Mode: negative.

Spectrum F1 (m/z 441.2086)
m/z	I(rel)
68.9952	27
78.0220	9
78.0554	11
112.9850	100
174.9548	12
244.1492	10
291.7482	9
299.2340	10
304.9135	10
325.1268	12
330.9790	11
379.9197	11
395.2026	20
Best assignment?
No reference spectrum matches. Formula: undetermined. The spectrum may be mixed. RT 1.6 min. Collision energy 35.

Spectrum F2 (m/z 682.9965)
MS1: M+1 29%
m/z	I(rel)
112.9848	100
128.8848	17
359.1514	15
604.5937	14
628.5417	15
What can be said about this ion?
Likely inorganic or metal-containing ion. RT 2.1 min. Collision energy 35.

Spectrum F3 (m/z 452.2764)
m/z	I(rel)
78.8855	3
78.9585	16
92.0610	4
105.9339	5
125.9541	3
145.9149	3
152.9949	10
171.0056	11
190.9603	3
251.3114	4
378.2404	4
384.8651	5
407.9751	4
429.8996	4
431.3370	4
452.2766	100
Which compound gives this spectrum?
Ion formula C21H43NO7P-; adduct and structure open. A better scan would help confirm this. The spectrum may be mixed. RT 2.0 min. Collision energy 35.

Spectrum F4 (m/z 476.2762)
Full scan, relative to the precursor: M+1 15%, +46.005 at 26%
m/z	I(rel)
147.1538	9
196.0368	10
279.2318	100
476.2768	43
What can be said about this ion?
Likely the lipid LPE 18:2 (C23H44NO7P, [M-H]-). RT 2.3 min. Collision energy 35.
Assigned peaks: m/z 196.0368 C5H11NO5P-; m/z 279.2318 C18H31O2-; m/z 476.2768 C23H43NO7P- precursor

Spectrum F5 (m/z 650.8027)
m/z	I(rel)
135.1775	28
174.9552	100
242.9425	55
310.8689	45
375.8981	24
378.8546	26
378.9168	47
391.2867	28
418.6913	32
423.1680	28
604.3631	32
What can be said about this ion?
Likely inorganic or metal-containing ion. The spectrum may be mixed. RT 0.9 min. Collision energy 35.

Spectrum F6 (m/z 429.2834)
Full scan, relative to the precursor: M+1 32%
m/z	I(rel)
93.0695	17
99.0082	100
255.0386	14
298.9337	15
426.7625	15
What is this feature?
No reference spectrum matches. Formula candidates: C23H41O7- (score 0.33, explains 55%). RT 2.3 min. Collision energy 35.

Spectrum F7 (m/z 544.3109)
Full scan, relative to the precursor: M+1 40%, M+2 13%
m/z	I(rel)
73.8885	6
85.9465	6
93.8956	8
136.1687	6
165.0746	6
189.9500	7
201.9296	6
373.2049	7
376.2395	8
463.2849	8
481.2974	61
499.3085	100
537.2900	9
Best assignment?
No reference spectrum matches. Formula candidates: C27H46NO10- (score 0.60, explains 61%). If C27H46NO10-: peaks explained: 463.2849 C23H43O9-, 373.2049 C15H33O10-, 165.0746 C6H13O5-. RT 1.5 min. Collision energy 35.

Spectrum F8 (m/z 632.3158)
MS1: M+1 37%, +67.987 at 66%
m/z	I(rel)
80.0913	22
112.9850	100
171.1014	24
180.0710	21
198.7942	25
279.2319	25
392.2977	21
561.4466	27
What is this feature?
Ion formula probably C28H52NNaO11P-. This ion alone may not settle the call. RT 2.3 min. Collision energy 35.
Assigned peaks: m/z 112.9850 C2H2NaO4-; m/z 171.1014 C9H15O3-

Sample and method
Organism: Homo sapiens
MS platform: Obitrap ID-X Tribrid
Study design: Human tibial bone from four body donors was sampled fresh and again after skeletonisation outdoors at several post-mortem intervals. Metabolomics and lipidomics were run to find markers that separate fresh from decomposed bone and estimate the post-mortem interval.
Time: 2-10 days (fresh, pre-placement)
Material: tibial bone
Decomposition stage: Fresh
Clinical group: deceased body donor
Method: HILIC, negative ESI, metabolomics
Study: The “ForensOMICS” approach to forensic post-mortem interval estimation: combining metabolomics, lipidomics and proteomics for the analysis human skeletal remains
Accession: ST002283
